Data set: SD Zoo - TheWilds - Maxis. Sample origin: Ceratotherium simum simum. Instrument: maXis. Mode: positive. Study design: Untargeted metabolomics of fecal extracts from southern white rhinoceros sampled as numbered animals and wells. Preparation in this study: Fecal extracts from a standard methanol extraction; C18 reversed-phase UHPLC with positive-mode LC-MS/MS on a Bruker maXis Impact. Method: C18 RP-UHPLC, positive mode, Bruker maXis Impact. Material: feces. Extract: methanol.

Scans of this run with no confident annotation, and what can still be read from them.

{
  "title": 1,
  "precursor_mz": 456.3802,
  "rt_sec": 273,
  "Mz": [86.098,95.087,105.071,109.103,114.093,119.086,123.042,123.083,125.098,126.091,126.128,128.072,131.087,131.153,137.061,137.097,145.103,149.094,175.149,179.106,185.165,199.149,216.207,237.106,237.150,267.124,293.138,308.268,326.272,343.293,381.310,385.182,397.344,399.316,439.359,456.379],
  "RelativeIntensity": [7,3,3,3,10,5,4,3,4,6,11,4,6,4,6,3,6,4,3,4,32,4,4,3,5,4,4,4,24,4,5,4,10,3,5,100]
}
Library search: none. Formula candidates: C25H50N3O4+ 0.31. Mass differences fit NH3 to 439.359. Fragments with one fitting formula: 145.103 C11H13+, 126.128 C8H16N+, 109.103 C8H13+, 95.087 C7H11+, 86.098 C5H12N+. Commonly read as 86.098 (leucine or isoleucine immonium), though other structures fit.

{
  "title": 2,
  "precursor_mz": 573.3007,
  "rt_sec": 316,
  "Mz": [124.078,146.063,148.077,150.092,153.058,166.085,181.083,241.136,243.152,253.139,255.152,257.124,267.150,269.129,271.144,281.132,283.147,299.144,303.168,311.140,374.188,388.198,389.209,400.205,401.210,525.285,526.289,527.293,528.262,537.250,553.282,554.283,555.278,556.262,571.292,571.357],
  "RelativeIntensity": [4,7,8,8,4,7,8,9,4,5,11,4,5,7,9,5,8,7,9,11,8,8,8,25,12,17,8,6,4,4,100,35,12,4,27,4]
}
Ion formula probably C33H39N4O5+. What was isolated is the M+2 isotope of that ion.

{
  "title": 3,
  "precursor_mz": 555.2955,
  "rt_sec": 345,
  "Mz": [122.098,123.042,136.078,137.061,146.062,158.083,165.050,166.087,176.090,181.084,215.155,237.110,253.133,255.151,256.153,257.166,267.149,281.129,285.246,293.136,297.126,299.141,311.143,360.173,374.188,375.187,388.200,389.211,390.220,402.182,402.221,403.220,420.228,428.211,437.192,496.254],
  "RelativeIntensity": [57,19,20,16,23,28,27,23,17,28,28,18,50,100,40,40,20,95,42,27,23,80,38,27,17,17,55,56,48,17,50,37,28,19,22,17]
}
Likely formula C33H38N4O4 ([M+H]+, ion C33H39N4O4+).
Peak formulas, by exact mass: 496.254 = C32H34NO4+ | 420.228 = C25H30N3O3+ | 402.182 = C24H24N3O3+ | 389.211 = C26H29O3+ | 388.200 = C24H26N3O2+ | 374.188 = C23H24N3O2+ | 360.173 = C22H22N3O2+ | 299.141 = C17H19N2O3+ | 297.126 = C17H17N2O3+ | 293.136 = C23H17+ | 255.151 = C16H19N2O+ | 215.155 = C14H19N2+ | 166.087 = C9H12NO2+ | 158.083 = C7H12NO3+ | 146.062 = C9H8NO+ | 137.061 = C8H9O2+ | 136.078 = C8H10NO+ | 122.098 = C8H12N+

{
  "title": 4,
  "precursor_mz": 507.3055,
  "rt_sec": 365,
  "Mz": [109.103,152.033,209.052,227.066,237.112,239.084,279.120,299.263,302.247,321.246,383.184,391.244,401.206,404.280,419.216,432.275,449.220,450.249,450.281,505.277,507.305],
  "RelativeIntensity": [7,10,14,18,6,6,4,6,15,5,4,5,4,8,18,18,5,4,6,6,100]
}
Likely formula C25H44N2O7 ([M+Na]+, ion C25H44N2NaO7+). Likely class: Carboxylic acids and derivatives. A better scan would help confirm this.
Peak formulas, by exact mass: 507.305 = C25H44N2NaO7+ (precursor) | 450.281 = C23H41NNaO6+ | 450.249 = C22H37NNaO7+ | 432.275 = C23H39NNaO5+ | 419.216 = C20H32N2NaO6+ | 152.033 = C5H7NNaO3+ | 109.103 = C8H13+
Chance of each structure for C25H44N2O7 [M+Na]+: O=CCCCCCCCCCCCCCCCCC(=O)NC(CCC(=O)NCC(=O)O)C(=O)O, p=0.35 | other, p=0.65

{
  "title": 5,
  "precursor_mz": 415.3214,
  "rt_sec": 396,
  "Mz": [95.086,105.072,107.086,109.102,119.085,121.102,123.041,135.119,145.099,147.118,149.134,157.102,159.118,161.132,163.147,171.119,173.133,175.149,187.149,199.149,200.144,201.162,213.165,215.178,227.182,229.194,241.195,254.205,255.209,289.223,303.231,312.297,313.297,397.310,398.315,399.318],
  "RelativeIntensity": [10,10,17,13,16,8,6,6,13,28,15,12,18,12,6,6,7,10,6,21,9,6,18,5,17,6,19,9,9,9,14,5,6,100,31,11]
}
[M+H-2H2O]+ of C27H46O5; a weak lead is trihydroxycholestanoic acid, CC(CCCC(C)C1CCC2C3C(O)CC4CC(O)CCC4(C)C3CC(O)C12C)C(=O)O or something close to it. Likely class: Steroids and steroid derivatives.
Peak formulas, by exact mass: 397.310 = C27H41O2+ | 303.231 = C20H31O2+ | 241.195 = C18H25+ | 229.194 = C17H25+ | 227.182 = C17H23+ | 213.165 = C16H21+ | 199.149 = C15H19+ | 187.149 = C14H19+ | 175.149 = C13H19+ | 173.133 = C13H17+ | 171.119 = C13H15+ | 161.132 = C12H17+ | 159.118 = C12H15+ | 157.102 = C12H13+ | 149.134 = C11H17+ | 147.118 = C11H15+ | 135.119 = C10H15+ | 121.102 = C9H13+ | 119.085 = C9H11+ | 109.102 = C8H13+ | 107.086 = C8H11+ | 105.072 = C8H9+ | 95.086 = C7H11+
Chance of each structure for C27H46O5 [M+H-2H2O]+: trihydroxycholestanoic acid, CC(CCCC(C)C1CCC2C3C(O)CC4CC(O)CCC4(C)C3CC(O)C12C)C(=O)O, p=0.16 | CCC1C(O)C2C(CC(O)C3(C)C(C(C)CC(C)C(=O)O)CCC23)C2(C)CCC(O)CC12, p=0.03 | other, p=0.81

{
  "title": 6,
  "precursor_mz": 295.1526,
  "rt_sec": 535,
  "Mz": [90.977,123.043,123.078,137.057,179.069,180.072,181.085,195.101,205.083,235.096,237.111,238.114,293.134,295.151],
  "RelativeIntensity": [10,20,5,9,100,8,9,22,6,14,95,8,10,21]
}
Ion formula probably C14H24NaO5+.
Peak formulas, by exact mass: 295.151 = C14H24NaO5+ (precursor) | 235.096 = C11H16NaO4+ | 205.083 = C10H14NaO3+ | 179.069 = C8H12NaO3+ | 137.057 = C6H10NaO2+ | 123.078 = C6H12NaO+
Chance of each structure for C14H24O5 [M+Na]+: 1,2-bis[(4S)-2,2-dimethyl-1,3-dioxolan-4-yl]but-3-en-2-ol, C=CC(O)(CC1COC(C)(C)O1)C1COC(C)(C)O1, p=0.16 | other, p=0.84

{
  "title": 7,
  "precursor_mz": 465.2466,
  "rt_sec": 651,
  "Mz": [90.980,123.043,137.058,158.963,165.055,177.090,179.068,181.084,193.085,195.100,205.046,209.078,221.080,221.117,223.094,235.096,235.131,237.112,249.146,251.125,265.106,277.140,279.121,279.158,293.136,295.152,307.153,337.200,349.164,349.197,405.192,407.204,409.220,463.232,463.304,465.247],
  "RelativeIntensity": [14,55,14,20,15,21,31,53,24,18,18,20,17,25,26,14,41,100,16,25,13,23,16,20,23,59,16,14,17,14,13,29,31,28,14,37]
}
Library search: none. Formula candidates: C23H38NaO8+ 0.16.
